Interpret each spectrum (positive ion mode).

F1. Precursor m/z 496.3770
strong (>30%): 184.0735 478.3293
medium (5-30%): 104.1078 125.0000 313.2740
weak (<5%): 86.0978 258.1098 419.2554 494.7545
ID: C25H55NO6P+; most likely C25H54NO6P as [M+H]+. No structure assigned. Likely class: Glycerophospholipids. Retention 1.8 min.
Candidates for C25H54NO6P [M+H]+, with the chance of each: 1-O-hexadecyl-2-C-methyl-3-phosphatidylcholine, CCCCCCCCCCCCCCCCOCC(C)(O)COP(=O)([O-])OCC[N+](C)(C)C (30%) | 1-O-Hexadecyl-2-O-methyl-rac-glycero-3-phosphocholine, CCCCCCCCCCCCCCCCOCC(COP(=O)([O-])OCC[N+](C)(C)C)OC (6%) | something else (64%)
Peak assignments: 104.1078 C5H14NO+ | 125.0000 C2H6O4P+ | 184.0735 C5H15NO4P+ | 313.2740 C19H37O3+ loss of C6H18NO3P

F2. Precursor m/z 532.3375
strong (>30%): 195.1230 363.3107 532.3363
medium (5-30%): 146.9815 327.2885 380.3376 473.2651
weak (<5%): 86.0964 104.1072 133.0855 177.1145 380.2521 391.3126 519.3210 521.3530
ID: Best ion formula, uncertain: C25H52NNaO7P+. Retention 1.8 min.

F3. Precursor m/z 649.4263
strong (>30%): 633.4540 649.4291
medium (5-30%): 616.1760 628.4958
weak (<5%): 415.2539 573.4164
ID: Best ion formula, uncertain: C32H66KO10+. Another ion of the same compound would help confirm this. Much of the strong signal is not assigned to this ion. Retention 2.3 min.

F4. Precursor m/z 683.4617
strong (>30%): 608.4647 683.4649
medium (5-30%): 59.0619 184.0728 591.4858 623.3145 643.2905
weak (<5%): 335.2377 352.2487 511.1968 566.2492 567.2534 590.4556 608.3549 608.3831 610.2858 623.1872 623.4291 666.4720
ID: Best ion formula, uncertain: C33H68N2O10P+. Retention 5.0 min.
Peak assignments: 184.0728 C5H15NO4P+ | 590.4556 C32H65NO6P+ loss of CH3NO4 | 608.4647 C32H67NO7P+ loss of CHNO3 | 683.4649 C33H68N2O10P+ precursor

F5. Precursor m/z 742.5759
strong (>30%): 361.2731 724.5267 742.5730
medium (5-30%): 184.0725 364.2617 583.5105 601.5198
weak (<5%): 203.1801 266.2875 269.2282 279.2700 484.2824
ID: Best ion formula, uncertain: C42H81NO7P+. Retention 6.8 min.
Peak assignments: 184.0725 C5H15NO4P+ | 361.2731 C23H37O3+ | 583.5105 C39H67O3+ loss of C3H14NO4P | 601.5198 C39H69O4+ loss of C3H12NO3P | 742.5730 C42H81NO7P+ precursor

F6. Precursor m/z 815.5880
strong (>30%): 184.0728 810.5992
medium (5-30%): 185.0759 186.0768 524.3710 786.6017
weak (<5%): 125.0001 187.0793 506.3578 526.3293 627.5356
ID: Best ion formula, uncertain: C44H84N2O9P+. Retention 6.9 min.

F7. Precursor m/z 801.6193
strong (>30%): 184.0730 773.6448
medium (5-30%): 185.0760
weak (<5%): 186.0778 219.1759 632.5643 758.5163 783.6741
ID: Best ion formula, uncertain: C45H87NO8P+. The selected precursor is its M+1 isotope peak. Retention 7.6 min.

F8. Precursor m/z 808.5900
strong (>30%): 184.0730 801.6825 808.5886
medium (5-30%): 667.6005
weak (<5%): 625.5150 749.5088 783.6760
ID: The ion is C44H84NNaO8P+. Retention 8.1 min.

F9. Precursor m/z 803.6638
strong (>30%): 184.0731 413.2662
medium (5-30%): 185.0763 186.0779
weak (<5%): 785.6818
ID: Best ion formula, uncertain: C45H92N2O7P+. Retention 8.1 min.
Peak assignments: 184.0731 C5H15NO4P+

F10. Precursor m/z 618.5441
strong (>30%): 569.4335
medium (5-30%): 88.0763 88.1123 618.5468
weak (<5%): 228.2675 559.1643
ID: Low-mass fragments fit 88.1123 C5H14N+, 88.0763 C4H10NO+. Retention 8.3 min.

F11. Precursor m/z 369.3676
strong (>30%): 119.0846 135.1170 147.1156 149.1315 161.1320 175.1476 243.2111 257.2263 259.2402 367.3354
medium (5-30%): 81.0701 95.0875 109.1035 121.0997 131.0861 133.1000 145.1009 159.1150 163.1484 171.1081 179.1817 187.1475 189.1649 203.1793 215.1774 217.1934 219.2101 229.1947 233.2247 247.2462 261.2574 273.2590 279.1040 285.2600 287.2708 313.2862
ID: Low-mass fragments fit 163.1484 C12H19+, 161.1320 C12H17+, 145.1009 C11H13+, 135.1170 C10H15+, 131.0861 C10H11+, 81.0701 C6H9+. Retention 9.8 min.

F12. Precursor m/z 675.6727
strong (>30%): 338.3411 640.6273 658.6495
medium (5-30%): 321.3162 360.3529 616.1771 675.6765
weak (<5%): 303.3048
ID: Neutral losses: NH3 to 658.6495. Candidate ion formulas, none certain: C44H87N2O2+ (72% of fragment height). Under C44H87N2O2+: fragment formulas: 658.6495 C44H84NO2+, 338.3411 C22H44NO+, 321.3162 C22H41O+. Retention 9.9 min.

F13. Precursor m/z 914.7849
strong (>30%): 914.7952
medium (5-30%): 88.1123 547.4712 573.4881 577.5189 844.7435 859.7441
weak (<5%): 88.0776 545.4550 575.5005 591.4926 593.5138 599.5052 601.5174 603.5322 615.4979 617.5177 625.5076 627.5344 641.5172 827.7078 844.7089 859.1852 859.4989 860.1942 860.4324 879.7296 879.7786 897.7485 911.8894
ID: Best ion formula, uncertain: C57H104NO7+. Another ion of the same compound would help confirm this. Retention 10.0 min.
Peak assignments: 88.1123 C5H14N+ | 545.4550 C35H61O4+ | 547.4712 C35H63O4+ | 573.4881 C37H65O4+ | 575.5005 C37H67O4+ | 577.5189 C37H69O4+ | 599.5052 C39H67O4+ | 601.5174 C39H69O4+ | 603.5322 C39H71O4+ | 615.4979 C39H67O5+ | 641.5172 C41H69O5+ | 827.7078 C53H95O6+ loss of C4H9NO | 844.7435 C53H98NO6+ loss of C4H6O | 859.7441 C54H99O7+ loss of C3H5N

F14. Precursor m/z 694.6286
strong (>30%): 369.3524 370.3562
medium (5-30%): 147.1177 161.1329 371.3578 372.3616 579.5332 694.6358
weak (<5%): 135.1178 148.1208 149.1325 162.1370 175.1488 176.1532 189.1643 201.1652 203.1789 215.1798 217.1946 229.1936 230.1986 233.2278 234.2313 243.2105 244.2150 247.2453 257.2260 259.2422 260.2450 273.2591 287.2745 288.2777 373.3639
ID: Low-mass fragments fit 161.1329 C12H17+, 147.1177 C11H15+. Candidate ion formulas, none certain: C42H84N3O2S+ (91% of fragment height). Retention 10.6 min.

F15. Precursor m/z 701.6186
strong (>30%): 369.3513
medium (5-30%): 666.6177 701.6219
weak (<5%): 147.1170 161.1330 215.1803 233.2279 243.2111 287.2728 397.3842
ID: C49H81O2+; most likely C49H80O2 as [M+H]+. No structure assigned. A better scan would help confirm this. Retention 10.9 min.
Candidates for C49H80O2 [M+H]+, with the chance of each: CCCCCC=CC=CC=CC=CCCCCCCCC(=O)OC1CCC2(C)C(=CCC3C2CCC2(C)C(C(C)CCC(C)C(C)C)CCC32)C1 (35%) | something else (65%)
Peak assignments: 369.3513 C27H45+ | 701.6219 C49H81O2+ precursor

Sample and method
Organism: Mus musculus
Preparation in this study: Plasma from 10-month-old offspring analysed by untargeted QTOF LC-MS; pooled plasma, experiment pool and lipid standard runs included.
Run details: material: plasma; treatment: maternal Mediterranean diet plus BPA; time: 10 months
Data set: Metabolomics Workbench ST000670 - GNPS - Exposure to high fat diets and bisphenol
Keywords: Metabolomics Workbench, ST000670, MS analysis
MassIVE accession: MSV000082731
